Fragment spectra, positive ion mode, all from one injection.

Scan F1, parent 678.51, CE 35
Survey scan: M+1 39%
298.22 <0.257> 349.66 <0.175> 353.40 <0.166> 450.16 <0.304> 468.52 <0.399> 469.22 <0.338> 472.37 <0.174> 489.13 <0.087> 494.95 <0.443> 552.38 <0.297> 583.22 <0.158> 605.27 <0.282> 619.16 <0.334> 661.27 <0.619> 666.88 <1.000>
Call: Ion formula probably C36H73NO8P+. Elutes at 67.4 min.

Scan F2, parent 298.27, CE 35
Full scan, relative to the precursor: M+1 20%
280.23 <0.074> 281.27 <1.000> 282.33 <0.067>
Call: Ion formula probably C18H36NO2+. This scan alone may not settle the call. Elutes at 66.8 min.
Candidates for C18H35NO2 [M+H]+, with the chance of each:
0.07 Cassine, CC(=O)CCCCCCCCCCC1CCC(O)C(C)N1
0.93 something else

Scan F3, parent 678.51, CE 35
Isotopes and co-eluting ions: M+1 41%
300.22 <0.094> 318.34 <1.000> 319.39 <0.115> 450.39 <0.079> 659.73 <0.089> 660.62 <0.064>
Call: Ion formula probably C36H73NO8P+. This scan alone may not settle the call. Elutes at 67.7 min.

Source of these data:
Listed for the study as a whole: food metagenome, blank sample
MS platform: LTQ-FT (Thermo Fisher Scientific)
Sample metadata: organism: food metagenome; food: Bread
Dataset: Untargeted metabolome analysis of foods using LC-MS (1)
